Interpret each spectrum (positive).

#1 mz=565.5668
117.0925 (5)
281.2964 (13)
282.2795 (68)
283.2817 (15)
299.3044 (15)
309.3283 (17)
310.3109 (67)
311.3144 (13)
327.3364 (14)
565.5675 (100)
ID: [M+H]+ of C36H72N2O2; probably N-[2-(hexadecanoylamino)ethyl]octadecanamide, CCCCCCCCCCCCCCCCCC(=O)NCCNC(=O)CCCCCCCCCCCCCCC or a near isomer. Likely class: Fatty Acyls. Retention time: 543 s.
Fragment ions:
m/z 565.5675 precursor
m/z 327.3364 C20H43N2O+
m/z 310.3109 C20H40NO+
m/z 299.3044 C18H39N2O+
m/z 282.2795 C18H36NO+
m/z 281.2964 C18H37N2+
Chance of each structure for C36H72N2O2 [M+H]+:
N-[2-(hexadecanoylamino)ethyl]octadecanamide, CCCCCCCCCCCCCCCCCC(=O)NCCNC(=O)CCCCCCCCCCCCCCC (0.73)
other (0.27)

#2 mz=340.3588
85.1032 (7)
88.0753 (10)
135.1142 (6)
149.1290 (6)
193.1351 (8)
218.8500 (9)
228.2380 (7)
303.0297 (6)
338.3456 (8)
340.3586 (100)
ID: Ion formula probably C22H46NO+. This scan alone may not settle the call. Retention time: 534 s.

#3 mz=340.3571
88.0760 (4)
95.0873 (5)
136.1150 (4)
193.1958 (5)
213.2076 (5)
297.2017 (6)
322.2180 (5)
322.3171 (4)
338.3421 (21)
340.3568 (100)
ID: Ion formula probably C22H46NO+. Retention time: 535 s.

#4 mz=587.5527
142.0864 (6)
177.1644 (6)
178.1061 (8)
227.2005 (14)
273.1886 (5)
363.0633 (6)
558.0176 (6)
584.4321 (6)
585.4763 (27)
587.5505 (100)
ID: Ion formula probably C36H72N2NaO2+. Another ion of the same compound would help confirm this. Retention time: 543 s.

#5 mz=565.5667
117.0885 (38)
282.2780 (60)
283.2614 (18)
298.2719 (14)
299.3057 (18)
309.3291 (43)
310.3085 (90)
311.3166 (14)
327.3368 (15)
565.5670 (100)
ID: Ion formula probably C36H73N2O2+. Retention time: 536 s.
Fragment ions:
m/z 565.5670 precursor
m/z 327.3368 C20H43N2O+
m/z 310.3085 C20H40NO+
m/z 299.3057 C18H39N2O+
m/z 298.2719 C18H36NO2+
m/z 283.2614 C18H35O2+
m/z 282.2780 C18H36NO+
Chance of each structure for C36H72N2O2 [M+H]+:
N-[2-(hexadecanoylamino)ethyl]octadecanamide, CCCCCCCCCCCCCCCCCC(=O)NCCNC(=O)CCCCCCCCCCCCCCC (0.21)
N-[4-(hexadecanoylamino)butyl]hexadecanamide, CCCCCCCCCCCCCCCC(=O)NCCCCNC(=O)CCCCCCCCCCCCCCC (0.10)
other (0.69)

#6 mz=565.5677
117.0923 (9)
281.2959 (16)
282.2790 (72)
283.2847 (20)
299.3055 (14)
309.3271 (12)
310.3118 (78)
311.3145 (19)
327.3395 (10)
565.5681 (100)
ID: [M+H]+ of C36H72N2O2; probably N-[2-(hexadecanoylamino)ethyl]octadecanamide, CCCCCCCCCCCCCCCCCC(=O)NCCNC(=O)CCCCCCCCCCCCCCC or a near isomer. Retention time: 542 s.
Fragment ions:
m/z 565.5681 precursor
m/z 310.3118 C20H40NO+
m/z 309.3271 C20H41N2+
m/z 299.3055 C18H39N2O+
m/z 282.2790 C18H36NO+
m/z 281.2959 C18H37N2+
Chance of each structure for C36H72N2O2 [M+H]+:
N-[2-(hexadecanoylamino)ethyl]octadecanamide, CCCCCCCCCCCCCCCCCC(=O)NCCNC(=O)CCCCCCCCCCCCCCC (0.72)
other (0.28)

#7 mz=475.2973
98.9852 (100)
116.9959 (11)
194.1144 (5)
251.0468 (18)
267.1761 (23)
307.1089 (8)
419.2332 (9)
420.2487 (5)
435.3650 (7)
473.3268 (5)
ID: Ion formula probably C28H44O4P+. This scan alone may not settle the call. Retention time: 542 s.

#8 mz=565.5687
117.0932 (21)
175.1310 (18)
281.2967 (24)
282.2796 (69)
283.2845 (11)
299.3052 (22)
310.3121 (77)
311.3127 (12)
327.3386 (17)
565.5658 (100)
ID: The ion is C36H73N2O2+. This scan alone may not settle the call. Retention time: 539 s.

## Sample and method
Sample origin: Homo sapiens
Mass spectrometer: maXis
Study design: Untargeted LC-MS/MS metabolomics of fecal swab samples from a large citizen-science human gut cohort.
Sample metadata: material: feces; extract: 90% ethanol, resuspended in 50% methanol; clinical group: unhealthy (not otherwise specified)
Study: AmericanGut3K dataset
